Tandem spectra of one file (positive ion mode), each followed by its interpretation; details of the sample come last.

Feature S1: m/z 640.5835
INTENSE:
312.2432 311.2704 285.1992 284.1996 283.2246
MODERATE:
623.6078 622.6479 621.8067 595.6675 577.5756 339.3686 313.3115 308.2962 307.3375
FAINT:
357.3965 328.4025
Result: Best ion formula, uncertain: C39H78NO5+. Retention time: 58.5 min.

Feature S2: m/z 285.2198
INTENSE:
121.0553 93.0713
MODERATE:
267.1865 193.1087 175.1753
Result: Ion formula C20H29O+; adduct and structure open. This scan alone may not settle the call. Some main peaks are unassigned, so the spectrum may be mixed. Retention time: 58.6 min.

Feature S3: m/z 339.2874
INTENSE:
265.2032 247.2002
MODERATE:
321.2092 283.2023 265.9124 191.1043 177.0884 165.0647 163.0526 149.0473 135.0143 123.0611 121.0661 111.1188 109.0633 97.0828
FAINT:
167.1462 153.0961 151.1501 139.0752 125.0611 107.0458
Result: Ion formula C21H39O3+; adduct and structure open. This scan alone may not settle the call. Some main peaks are unassigned, so the spectrum may be mixed. Retention time: 58.6 min.

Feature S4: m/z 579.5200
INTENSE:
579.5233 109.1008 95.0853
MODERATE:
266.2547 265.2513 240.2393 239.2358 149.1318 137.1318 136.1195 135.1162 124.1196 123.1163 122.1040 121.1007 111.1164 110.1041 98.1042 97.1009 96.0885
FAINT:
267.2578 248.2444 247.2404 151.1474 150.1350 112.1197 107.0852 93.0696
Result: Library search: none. No confident formula. Low-mass fragments fit 151.1474 C11H19+, 149.1318 C11H17+, 137.1318 C10H17+, 135.1162 C10H15+, 123.1163 C9H15+, 121.1007 C9H13+, 111.1164 C8H15+, 109.1008 C8H13+, 107.0852 C8H11+, 97.1009 C7H13+, 95.0853 C7H11+, 93.0696 C7H9+. Retention time: 58.6 min.

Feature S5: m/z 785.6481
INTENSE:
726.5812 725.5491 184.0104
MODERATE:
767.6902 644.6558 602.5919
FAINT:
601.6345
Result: Best ion formula, uncertain: C45H90N2O6P+. Retention time: 58.7 min.

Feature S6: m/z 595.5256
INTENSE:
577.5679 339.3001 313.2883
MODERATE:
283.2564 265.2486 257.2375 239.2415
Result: Best ion formula, uncertain: C37H71O5+. This scan alone may not settle the call. Some main peaks are unassigned, so the spectrum may be mixed. Retention time: 58.7 min.

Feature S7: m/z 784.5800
INTENSE:
601.5135 [C37H70NaO4+] 579.5322 184.0725 146.9813 [C2H5NaO4P+]
MODERATE:
725.5015
FAINT:
441.2356 [C21H39NaO6P+]
Result: Best ion formula, uncertain: C42H84NNaO8P+. Likely class: Glycerophospholipids. Retention time: 58.7 min.

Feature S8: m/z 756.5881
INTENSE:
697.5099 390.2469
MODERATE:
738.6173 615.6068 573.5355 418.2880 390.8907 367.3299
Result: Ion formula C43H83NO7P+; adduct and structure open. This scan alone may not settle the call. Retention time: 58.7 min.

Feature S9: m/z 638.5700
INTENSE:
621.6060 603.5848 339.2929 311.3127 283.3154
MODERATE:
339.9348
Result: Ion formula C39H76NO5+; adduct and structure open. This scan alone may not settle the call. Some main peaks are unassigned, so the spectrum may be mixed. Retention time: 58.8 min.

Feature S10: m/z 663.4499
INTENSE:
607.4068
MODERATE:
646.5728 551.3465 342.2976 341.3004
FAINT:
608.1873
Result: Ion formula C42H64O4P+; adduct and structure open. This scan alone may not settle the call. Retention time: 58.8 min.

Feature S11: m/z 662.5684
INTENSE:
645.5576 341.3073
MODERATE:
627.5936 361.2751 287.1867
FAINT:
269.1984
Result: Ion formula C41H76NO5+; adduct and structure open. This scan alone may not settle the call. Some main peaks are unassigned, so the spectrum may be mixed. Retention time: 58.8 min.

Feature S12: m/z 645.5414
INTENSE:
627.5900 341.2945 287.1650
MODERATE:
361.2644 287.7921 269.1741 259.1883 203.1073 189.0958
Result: Best ion formula, uncertain: C41H73O5+. This scan alone may not settle the call. Retention time: 58.8 min.

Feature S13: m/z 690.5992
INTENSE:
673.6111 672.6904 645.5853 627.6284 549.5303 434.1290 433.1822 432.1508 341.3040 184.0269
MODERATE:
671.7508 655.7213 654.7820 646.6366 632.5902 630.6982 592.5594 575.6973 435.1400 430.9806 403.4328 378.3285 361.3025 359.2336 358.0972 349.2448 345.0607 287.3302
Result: Best ion formula, uncertain: C43H80NO5+. Retention time: 58.8 min.

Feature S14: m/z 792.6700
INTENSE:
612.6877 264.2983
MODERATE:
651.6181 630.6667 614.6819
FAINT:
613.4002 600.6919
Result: Ion formula C48H90NO7+; adduct and structure open. This scan alone may not settle the call. Some main peaks are unassigned, so the spectrum may be mixed. Retention time: 58.8 min.

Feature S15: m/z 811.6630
INTENSE:
793.7150 752.6062 [C45H85O6P+•] 751.6338 [C46H88O5P+ (CH4N2O lost)] 184.0223
MODERATE:
628.5974 627.5989
Result: Probably SM 42:3;O2, C47H91N2O6P, as [M+H]+. This scan alone may not settle the call. Retention time: 58.9 min.

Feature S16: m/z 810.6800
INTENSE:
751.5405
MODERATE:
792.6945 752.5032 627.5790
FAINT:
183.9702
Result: Best ion formula, uncertain: C48H92NO8+. This scan alone may not settle the call. Some main peaks are unassigned, so the spectrum may be mixed. Retention time: 58.9 min.

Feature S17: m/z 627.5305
INTENSE:
627.5314 [C41H71O4+ (precursor)] 341.3036 [C21H41O3+] 287.2358 [C20H31O+] 269.2252 [C20H29+] 109.1008 [C8H13+] 95.0853 [C7H11+]
MODERATE:
395.3138 [C24H43O4+] 243.2097 [C18H27+] 203.1785 [C15H23+] 189.1628 [C14H21+] 185.1315 [C14H17+] 175.1474 [C13H19+] 171.1161 [C13H15+] 161.1317 [C12H17+] 157.1005 [C12H13+] 147.1161 [C11H15+] 145.1007 [C11H13+] 133.1006 [C10H13+] 131.0850 [C10H11+] 123.1163 [C9H15+] 121.1007 [C9H13+] 119.0851 [C9H11+] 117.0694 [C9H9+] 107.0852 [C8H11+] 105.0695 [C8H9+] 97.1009 [C7H13+] 93.0696 [C7H9+] 91.0540 [C7H7+]
Result: Best ion formula, uncertain: C41H71O4+. Retention time: 58.9 min.

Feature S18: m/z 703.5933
INTENSE:
685.6080 365.2674 [C22H37O4+] 364.2782 340.2716 184.0105 [C6H4N2O5+•]
MODERATE:
391.2870 390.3099 [C25H42O3+•] 339.2632 [C19H35N2O3+]
Result: Best ion formula, uncertain: C43H79N2O5+. Another ion of the same compound would help confirm this. Retention time: 58.9 min.

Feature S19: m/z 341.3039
INTENSE:
341.3034 [C21H41O3+ (precursor)]
MODERATE:
285.2775 [C18H37O2+ (C3H4O lost)] 123.1163 [C9H15+] 109.1008 [C8H13+] 97.1009 [C7H13+] 95.0852 [C7H11+]
FAINT:
324.9855 267.2671 [C18H35O+ (C3H6O2 lost)] 249.2569 [C18H33+ (C3H8O3 lost)] 201.1840 [C12H25O2+] 151.1475 [C11H19+] 137.1318 [C10H17+] 135.1161 [C10H15+] 125.1319 [C9H17+] 121.1009 [C9H13+] 117.0904 [C6H13O2+] 111.1164 [C8H15+] 103.0750 [C5H11O2+]
Result: Probably MG 18:0, C21H42O4, as [M+H-H2O]+. Retention time: 58.9 min.

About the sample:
Species: Mus musculus
MS platform: LTQ Orbitrap Velos
Sample: time: 4 days; method: lipidomics LC-MS/MS positive mode, LTQ Orbitrap Velos; material: lung
Data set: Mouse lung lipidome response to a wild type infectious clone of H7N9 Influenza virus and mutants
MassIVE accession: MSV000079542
